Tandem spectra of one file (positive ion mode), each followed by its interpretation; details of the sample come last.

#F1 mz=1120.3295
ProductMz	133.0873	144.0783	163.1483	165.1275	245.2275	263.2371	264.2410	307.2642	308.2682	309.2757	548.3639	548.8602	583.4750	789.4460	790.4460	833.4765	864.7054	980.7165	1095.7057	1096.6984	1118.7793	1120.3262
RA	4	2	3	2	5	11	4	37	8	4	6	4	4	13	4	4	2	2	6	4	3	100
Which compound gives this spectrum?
Low-mass fragments fit 165.1275 C11H17O+, 163.1483 C12H19+. No confident formula. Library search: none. Eluted at 755 s.

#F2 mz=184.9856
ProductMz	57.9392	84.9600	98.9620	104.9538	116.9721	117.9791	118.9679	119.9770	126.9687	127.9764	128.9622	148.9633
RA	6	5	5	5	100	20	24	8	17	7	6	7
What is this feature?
Reads as inorganic or metal-containing ion. Confidence 0.80. Eluted at 774 s.

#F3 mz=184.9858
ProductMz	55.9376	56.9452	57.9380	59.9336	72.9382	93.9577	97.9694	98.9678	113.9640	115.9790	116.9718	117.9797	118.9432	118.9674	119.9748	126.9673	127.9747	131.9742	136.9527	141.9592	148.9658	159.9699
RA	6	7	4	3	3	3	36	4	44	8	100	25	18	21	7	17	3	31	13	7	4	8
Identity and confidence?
Reads as inorganic or metal-containing ion. A better scan would help confirm this. Confidence 0.78. Eluted at 797 s.

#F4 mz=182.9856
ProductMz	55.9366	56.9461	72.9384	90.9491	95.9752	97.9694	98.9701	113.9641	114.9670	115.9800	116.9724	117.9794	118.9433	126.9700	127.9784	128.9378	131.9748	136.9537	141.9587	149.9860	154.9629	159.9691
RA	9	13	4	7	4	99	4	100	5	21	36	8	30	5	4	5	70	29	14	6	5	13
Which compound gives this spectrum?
Reads as inorganic or metal-containing ion. Confidence 0.80. Eluted at 801 s.

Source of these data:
Mass spectrometer: maXis
This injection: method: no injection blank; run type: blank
Data set: GFOP - Food - Plate15 grain
